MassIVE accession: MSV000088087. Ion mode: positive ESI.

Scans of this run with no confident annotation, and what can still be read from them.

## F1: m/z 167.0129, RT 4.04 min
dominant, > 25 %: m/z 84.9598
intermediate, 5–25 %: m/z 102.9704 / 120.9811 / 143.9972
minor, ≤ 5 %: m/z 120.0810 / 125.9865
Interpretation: Reads as inorganic or metal-containing ion. (p = 0.80)

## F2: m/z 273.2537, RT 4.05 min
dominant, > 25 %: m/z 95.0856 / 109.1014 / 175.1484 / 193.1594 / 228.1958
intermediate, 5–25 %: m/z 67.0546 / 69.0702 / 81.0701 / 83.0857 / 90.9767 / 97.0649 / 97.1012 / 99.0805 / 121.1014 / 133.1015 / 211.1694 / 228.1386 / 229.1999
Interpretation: Ranked ion formulas (unconfirmed): C15H33N2O2+ (69% of fragment height). Neutral losses: C2H7N to 228.1958. Small ions: 109.1014 C8H13+, 99.0805 C6H11O+, 97.1012 C7H13+, 95.0856 C7H11+, 83.0857 C6H11+, 81.0701 C6H9+, 69.0702 C5H9+, 67.0546 C5H7+.

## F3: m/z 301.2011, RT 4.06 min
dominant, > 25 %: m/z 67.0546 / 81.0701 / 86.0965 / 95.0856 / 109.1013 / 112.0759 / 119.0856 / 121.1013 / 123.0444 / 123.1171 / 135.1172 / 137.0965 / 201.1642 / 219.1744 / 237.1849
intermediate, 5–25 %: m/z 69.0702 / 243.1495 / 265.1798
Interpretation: Neutral losses: 2 H2O to 265.1798, CH2O2 + H2O to 237.1849. Small ions: 137.0965 C9H13O+, 135.1172 C10H15+, 123.1171 C9H15+, 121.1013 C9H13+, 112.0759 C6H10NO+, 109.1013 C8H13+, 95.0856 C7H11+, 86.0965 C5H12N+, 81.0701 C6H9+, 69.0702 C5H9+, 67.0546 C5H7+.

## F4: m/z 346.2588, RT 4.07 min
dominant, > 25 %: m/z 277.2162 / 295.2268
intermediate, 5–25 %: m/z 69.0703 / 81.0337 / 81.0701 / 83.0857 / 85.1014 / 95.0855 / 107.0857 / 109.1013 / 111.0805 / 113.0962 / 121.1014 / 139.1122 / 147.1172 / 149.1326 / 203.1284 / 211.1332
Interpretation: C18H36NO5+; most likely C18H32O5 as [M+NH4]+. No structure assigned. (p = 0.88).
Peaks: 69.0703 = C5H9+; 81.0337 = C5H5O+; 81.0701 = C6H9+; 83.0857 = C6H11+; 85.1014 = C6H13+; 95.0855 = C7H11+; 107.0857 = C8H11+; 109.1013 = C8H13+; 111.0805 = C7H11O+; 113.0962 = C7H13O+; 121.1014 = C9H13+; 139.1122 = C9H15O+; 147.1172 = C11H15+; 149.1326 = C11H17+; 203.1284 = C10H19O4+

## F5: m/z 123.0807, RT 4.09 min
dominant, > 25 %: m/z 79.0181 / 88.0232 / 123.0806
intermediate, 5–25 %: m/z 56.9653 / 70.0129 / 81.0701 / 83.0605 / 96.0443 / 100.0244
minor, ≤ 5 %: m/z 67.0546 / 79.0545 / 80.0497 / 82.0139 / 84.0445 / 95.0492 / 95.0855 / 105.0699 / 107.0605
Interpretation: C8H11O+; most likely C8H10O as [M+H]+. No structure assigned.

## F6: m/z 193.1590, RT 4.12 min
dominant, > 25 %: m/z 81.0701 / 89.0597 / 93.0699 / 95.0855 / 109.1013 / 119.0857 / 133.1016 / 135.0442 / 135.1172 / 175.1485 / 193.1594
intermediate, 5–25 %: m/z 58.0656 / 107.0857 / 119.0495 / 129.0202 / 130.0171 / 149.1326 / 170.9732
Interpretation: Ion formula probably C13H21O+. Possibly formed in the source. (p = 0.85).
Peaks: 81.0701 = C6H9+; 93.0699 = C7H9+; 95.0855 = C7H11+; 107.0857 = C8H11+; 109.1013 = C8H13+; 119.0857 = C9H11+; 133.1016 = C10H13+; 135.1172 = C10H15+; 149.1326 = C11H17+; 175.1485 = C13H19+; 193.1594 = precursor

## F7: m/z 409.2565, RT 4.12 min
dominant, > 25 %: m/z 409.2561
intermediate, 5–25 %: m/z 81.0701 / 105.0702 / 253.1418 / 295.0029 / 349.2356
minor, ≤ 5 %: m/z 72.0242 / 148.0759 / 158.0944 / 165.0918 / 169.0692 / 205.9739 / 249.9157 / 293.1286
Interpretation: C21H38NaO6+; most likely C21H38O6 as [M+Na]+. No structure assigned. This scan alone may not settle the call. (p = 0.74).
Peaks: 81.0701 = C6H9+; 105.0702 = C8H9+; 165.0918 = C10H13O2+; 253.1418 = C12H22NaO4+; 349.2356 = C19H34NaO4+; 409.2561 = precursor

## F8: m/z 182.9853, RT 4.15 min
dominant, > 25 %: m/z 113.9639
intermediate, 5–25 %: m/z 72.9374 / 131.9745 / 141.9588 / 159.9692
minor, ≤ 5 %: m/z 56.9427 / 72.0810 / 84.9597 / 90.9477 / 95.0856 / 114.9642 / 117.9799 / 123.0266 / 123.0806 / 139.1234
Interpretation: Reads as inorganic or metal-containing ion. (p = 0.80)

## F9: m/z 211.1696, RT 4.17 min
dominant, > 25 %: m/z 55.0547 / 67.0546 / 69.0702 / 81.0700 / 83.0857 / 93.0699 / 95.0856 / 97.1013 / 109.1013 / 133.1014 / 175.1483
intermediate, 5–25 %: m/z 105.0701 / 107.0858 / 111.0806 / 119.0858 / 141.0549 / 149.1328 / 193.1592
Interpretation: Probably FA 13:1;O, C13H24O3, as [M+H-H2O]+. (p = 0.73).
Peaks: 55.0547 = C4H7+; 67.0546 = C5H7+; 69.0702 = C5H9+; 81.0700 = C6H9+; 83.0857 = C6H11+; 93.0699 = C7H9+; 95.0856 = C7H11+; 97.1013 = C7H13+; 105.0701 = C8H9+; 107.0858 = C8H11+; 109.1013 = C8H13+; 111.0806 = C7H11O+; 133.1014 = C10H13+; 149.1328 = C11H17+; 175.1483 = C13H19+; 193.1592 = C13H21O+

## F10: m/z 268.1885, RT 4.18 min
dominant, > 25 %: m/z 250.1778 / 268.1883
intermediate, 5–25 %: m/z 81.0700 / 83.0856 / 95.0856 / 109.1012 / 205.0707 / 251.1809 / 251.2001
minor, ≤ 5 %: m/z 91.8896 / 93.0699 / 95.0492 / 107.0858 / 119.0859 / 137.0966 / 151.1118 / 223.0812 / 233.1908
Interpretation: Ranked ion formulas (unconfirmed): C13H27NNaO3+ (69% of fragment height). Neutral losses: H2O to 250.1778. Small ions: 83.0856 C6H11+.

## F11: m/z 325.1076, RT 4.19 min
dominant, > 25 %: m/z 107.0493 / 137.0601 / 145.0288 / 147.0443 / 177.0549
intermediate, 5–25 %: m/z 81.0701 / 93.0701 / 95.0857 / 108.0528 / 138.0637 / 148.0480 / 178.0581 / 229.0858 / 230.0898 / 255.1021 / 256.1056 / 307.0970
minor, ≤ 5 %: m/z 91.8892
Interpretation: Ion formula probably C19H17O5+. This scan alone may not settle the call. (p = 0.55).
Peaks: 81.0701 = C6H9+; 93.0701 = C7H9+; 95.0857 = C7H11+; 107.0493 = C7H7O+; 137.0601 = C8H9O2+; 145.0288 = C9H5O2+; 147.0443 = C9H7O2+; 177.0549 = C10H9O3+; 229.0858 = C14H13O3+; 255.1021 = C16H15O3+; 307.0970 = C19H15O4+
Ranked candidates for C19H16O5 [M+H]+: O=C(C=Cc1ccc(O)cc1)CC(=O)C=Cc1ccc(O)c(O)c1 (0.28); O=C(C=Cc1ccccc1O)C=C(O)C=Cc1ccc(O)c(O)c1 (0.03); something else (0.69)

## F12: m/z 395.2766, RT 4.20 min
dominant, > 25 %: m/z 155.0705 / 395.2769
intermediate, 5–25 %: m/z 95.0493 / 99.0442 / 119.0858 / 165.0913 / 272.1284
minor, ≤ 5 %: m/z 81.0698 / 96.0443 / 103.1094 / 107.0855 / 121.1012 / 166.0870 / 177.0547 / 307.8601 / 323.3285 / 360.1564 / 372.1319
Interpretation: Small ions: 165.0913 C10H13O2+, 155.0705 C8H11O3+, 121.1012 C9H13+, 119.0858 C9H11+, 107.0855 C8H11+, 99.0442 C5H7O2+, 96.0443 C5H6NO+, 95.0493 C6H7O+, 81.0698 C6H9+.

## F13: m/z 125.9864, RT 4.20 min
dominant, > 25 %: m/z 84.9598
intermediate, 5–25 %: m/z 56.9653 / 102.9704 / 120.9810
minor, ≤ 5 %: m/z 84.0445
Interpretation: Likely calcium adduct ion: CaC3H4NO2+. (p = 0.65)

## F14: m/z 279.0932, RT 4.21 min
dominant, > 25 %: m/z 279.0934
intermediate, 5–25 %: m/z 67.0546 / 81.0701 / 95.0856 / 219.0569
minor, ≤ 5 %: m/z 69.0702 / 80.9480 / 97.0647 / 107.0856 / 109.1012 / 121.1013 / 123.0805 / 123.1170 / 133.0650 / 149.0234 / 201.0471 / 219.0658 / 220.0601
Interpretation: The ion is C18H16OP+.

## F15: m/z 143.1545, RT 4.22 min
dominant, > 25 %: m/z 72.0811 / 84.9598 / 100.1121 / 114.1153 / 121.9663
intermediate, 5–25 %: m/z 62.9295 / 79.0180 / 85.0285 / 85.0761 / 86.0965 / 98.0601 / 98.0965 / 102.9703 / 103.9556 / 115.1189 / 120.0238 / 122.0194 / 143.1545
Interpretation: C8H19N2+; most likely C8H18N2 as [M+H]+. No structure assigned. (p = 0.73).
Peaks: 72.0811 = C4H10N+; 85.0761 = C4H9N2+; 86.0965 = C5H12N+; 98.0965 = C6H12N+; 100.1121 = C6H14N+; 143.1545 = precursor

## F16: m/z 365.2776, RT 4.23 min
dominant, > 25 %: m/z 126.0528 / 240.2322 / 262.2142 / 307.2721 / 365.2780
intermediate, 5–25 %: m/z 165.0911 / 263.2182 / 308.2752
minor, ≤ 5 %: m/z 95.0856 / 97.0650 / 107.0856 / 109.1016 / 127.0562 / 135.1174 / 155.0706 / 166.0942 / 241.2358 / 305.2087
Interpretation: Likely Lauramidopropyl betaine, CCCCCCCCCCCC(=O)NCCC[N+](C)(C)CC(=O)[O-] or a close isomer (C19H38N2O3, [M+Na]+). (p = 0.90).
Peaks: 95.0856 = C7H11+; 107.0856 = C8H11+; 126.0528 = C4H9NNaO2+; 165.0911 = C10H13O2+; 240.2322 = C15H30NO+; 262.2142 = C15H29NNaO+; 307.2721 = C17H36N2NaO+; 365.2780 = precursor
Ranked candidates for C19H38N2O3 [M+Na]+: Lauramidopropyl betaine, CCCCCCCCCCCC(=O)NCCC[N+](C)(C)CC(=O)[O-] (0.90); something else (0.10)

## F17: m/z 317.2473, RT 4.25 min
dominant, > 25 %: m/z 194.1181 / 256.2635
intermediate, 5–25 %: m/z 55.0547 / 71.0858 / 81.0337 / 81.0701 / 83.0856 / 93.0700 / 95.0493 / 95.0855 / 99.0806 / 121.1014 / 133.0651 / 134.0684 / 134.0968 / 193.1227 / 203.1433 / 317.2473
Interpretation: C21H33O2+; most likely C21H32O2 as [M+H]+. No structure assigned.

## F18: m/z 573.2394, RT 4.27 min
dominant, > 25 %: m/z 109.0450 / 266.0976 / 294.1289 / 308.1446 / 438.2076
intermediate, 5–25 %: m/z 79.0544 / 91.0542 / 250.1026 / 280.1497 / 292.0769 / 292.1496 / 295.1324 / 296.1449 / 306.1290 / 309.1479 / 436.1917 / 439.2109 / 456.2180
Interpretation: C33H34FN2O6+; most likely C33H33FN2O6 as [M+H]+. No structure assigned. (p = 0.76).
Peaks: 79.0544 = C6H7+; 91.0542 = C7H7+; 109.0450 = C7H6F+; 250.1026 = C17H13FN+; 280.1497 = C19H19FN+; 292.1496 = C20H19FN+; 296.1449 = C19H19FNO+

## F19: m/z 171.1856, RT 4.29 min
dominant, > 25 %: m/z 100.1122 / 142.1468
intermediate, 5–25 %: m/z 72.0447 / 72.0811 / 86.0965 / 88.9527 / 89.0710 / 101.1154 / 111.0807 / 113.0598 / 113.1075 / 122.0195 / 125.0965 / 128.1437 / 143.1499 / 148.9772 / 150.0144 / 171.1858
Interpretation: C10H23N2+; most likely C10H22N2 as [M+H]+. No structure assigned. (p = 0.86).
Peaks: 72.0811 = C4H10N+; 86.0965 = C5H12N+; 100.1122 = C6H14N+; 113.1075 = C6H13N2+; 128.1437 = C8H18N+; 171.1858 = precursor
Ranked candidates for C10H22N2 [M+H]+: N,N,N',N'-tetraethylethene-1,2-diamine, CCN(C=CN(CC)CC)CC (0.15); something else (0.85)

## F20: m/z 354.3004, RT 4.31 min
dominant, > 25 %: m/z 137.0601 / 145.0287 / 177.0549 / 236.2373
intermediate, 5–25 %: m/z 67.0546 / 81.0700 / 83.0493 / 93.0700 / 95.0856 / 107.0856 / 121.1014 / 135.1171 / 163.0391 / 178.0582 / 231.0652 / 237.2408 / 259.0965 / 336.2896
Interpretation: C21H40NO3+; most likely C21H39NO3 as [M+H]+. No structure assigned. (p = 0.92).
Peaks: 67.0546 = C5H7+; 81.0700 = C6H9+; 83.0493 = C5H7O+; 93.0700 = C7H9+; 95.0856 = C7H11+; 107.0856 = C8H11+; 121.1014 = C9H13+; 135.1171 = C10H15+; 137.0601 = C8H9O2+; 236.2373 = C16H30N+; 336.2896 = C21H38NO2+

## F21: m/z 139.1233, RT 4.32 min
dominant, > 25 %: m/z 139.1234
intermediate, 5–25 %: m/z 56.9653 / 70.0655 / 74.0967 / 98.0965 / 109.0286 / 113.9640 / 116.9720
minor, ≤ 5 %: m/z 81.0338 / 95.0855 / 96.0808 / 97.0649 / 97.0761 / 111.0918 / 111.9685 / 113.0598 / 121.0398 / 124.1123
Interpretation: Ion formula probably C8H15N2+. The call may need more than this one scan.

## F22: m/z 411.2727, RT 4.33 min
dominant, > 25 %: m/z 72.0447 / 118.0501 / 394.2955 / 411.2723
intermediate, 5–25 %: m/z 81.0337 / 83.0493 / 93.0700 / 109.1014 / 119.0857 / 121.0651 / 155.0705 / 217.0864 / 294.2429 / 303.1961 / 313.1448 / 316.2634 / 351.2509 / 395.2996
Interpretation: Ion formula probably C21H40NaO6+. This ion alone may not settle the call. Much of the strong signal is not assigned to this ion.

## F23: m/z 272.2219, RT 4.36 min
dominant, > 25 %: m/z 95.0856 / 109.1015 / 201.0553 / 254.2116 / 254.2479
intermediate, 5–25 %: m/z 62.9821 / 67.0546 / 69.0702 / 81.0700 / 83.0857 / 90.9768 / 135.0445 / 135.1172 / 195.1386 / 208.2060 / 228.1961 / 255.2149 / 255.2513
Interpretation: C15H30NO3+; most likely C15H29NO3 as [M+H]+. No structure assigned. (p = 0.79).
Peaks: 67.0546 = C5H7+; 69.0702 = C5H9+; 81.0700 = C6H9+; 83.0857 = C6H11+; 95.0856 = C7H11+; 109.1015 = C8H13+; 135.1172 = C10H15+; 195.1386 = C12H19O2+; 208.2060 = C14H26N+; 228.1961 = C13H26NO2+; 254.2116 = C15H28NO2+

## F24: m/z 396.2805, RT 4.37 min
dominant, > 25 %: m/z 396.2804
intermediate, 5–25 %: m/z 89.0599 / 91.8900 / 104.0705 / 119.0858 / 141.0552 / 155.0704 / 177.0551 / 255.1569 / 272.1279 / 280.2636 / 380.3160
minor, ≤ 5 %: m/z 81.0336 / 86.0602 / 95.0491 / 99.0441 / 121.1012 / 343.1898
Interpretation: Small ions: 155.0704 C8H11O3+, 141.0552 C7H9O3+, 121.1012 C9H13+, 119.0858 C9H11+, 104.0705 C4H10NO2+, 99.0441 C5H7O2+, 95.0491 C6H7O+, 89.0599 C4H9O2+, 86.0602 C4H8NO+, 81.0336 C5H5O+.

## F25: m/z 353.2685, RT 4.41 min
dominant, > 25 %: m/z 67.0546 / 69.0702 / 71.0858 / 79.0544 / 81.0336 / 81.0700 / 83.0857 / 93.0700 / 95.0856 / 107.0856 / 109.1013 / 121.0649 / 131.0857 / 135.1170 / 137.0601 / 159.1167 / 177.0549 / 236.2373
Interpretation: Ion formula probably C21H37O4+. This scan alone may not settle the call. (p = 0.85).
Peaks: 67.0546 = C5H7+; 69.0702 = C5H9+; 71.0858 = C5H11+; 79.0544 = C6H7+; 81.0336 = C5H5O+; 81.0700 = C6H9+; 83.0857 = C6H11+; 93.0700 = C7H9+; 95.0856 = C7H11+; 107.0856 = C8H11+; 109.1013 = C8H13+; 121.0649 = C8H9O+; 131.0857 = C10H11+; 135.1170 = C10H15+; 137.0601 = C8H9O2+; 159.1167 = C12H15+
